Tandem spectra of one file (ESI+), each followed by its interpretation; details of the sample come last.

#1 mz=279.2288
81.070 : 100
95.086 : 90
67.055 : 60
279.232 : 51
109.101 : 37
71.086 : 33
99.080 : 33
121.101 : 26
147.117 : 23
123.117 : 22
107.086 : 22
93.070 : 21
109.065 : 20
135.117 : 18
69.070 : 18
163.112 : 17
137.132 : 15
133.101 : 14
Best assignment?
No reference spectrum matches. Ranked ion formulas (unconfirmed): C13H31N2O4+ (96% of fragment height). Fragments with one fitting formula: 71.086 C5H11+, 69.070 C5H9+, 67.055 C5H7+. Observed at 3.5 min.

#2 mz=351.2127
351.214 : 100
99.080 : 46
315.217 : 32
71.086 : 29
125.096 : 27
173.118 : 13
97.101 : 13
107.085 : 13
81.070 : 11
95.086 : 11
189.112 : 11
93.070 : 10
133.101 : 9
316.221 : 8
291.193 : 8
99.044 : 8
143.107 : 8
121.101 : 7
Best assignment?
Likely formula C18H32O5 ([M+Na]+, ion C18H32NaO5+). A better scan would help confirm this. (p = 0.75). Observed at 3.5 min.

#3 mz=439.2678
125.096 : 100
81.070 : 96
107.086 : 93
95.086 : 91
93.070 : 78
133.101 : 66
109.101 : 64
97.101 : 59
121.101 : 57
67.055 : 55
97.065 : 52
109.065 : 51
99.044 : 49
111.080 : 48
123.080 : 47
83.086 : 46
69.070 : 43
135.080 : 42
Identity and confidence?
Best ion formula, uncertain: C24H39O7+. This ion alone may not settle the call. (p = 0.87). Observed at 3.5 min.

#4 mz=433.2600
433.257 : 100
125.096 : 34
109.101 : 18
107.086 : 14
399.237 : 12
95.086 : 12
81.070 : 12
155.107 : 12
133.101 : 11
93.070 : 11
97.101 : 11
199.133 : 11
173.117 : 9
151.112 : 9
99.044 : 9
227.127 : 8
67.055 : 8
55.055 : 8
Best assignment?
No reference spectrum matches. Ranked ion formulas (unconfirmed): C25H37O6+ (95% of fragment height). Fragments with one fitting formula: 109.101 C8H13+, 107.086 C8H11+, 95.086 C7H11+. Observed at 3.5 min.

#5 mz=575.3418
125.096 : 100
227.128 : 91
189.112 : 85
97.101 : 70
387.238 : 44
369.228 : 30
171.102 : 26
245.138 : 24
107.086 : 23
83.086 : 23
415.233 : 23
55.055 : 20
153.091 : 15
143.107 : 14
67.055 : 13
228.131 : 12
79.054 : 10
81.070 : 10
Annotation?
Assigned ions: 227.128 C12H19O4+, 189.112 C9H17O4+, 97.101 C7H13+. Best ion formula, uncertain: C29H51O11+. Observed at 3.6 min.

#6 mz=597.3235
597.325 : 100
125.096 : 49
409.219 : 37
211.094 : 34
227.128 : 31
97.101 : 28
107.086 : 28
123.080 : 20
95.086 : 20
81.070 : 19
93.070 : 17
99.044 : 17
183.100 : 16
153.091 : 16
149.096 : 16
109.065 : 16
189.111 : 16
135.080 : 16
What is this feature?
Main product ions: 409.219 C20H34NaO7+, 227.128 C12H19O4+, 211.094 C9H16NaO4+. Best ion formula, uncertain: C29H50NaO11+. Observed at 3.6 min.

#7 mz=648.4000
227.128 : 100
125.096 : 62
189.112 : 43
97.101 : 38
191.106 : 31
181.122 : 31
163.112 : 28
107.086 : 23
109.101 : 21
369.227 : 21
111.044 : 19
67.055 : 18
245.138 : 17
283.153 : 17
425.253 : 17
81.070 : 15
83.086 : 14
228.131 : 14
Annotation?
Assigned ions: 227.128 C12H19O4+, 191.106 C12H15O2+, 189.112 C9H17O4+, 97.101 C7H13+. Likely formula C32H54O12 ([M+NH4]+, ion C32H58NO12+). (p = 0.90). Observed at 3.6 min.

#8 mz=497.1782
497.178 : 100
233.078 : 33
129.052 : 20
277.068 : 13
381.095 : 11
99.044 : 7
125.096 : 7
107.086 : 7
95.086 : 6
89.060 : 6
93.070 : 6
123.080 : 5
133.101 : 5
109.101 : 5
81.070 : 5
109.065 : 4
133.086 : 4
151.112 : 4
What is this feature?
Likely formula C25H30O9 ([M+Na]+, ion C25H30NaO9+). A better scan would help confirm this. (p = 0.83). Observed at 3.6 min.

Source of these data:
Species: Homo sapiens
Mass spectrometer: Q Exactive
Run details: material: oral cavity swab; time: day 2; extract: ethanol-water (9:1); method: C18 reverse phase, positive ESI, Q Exactive
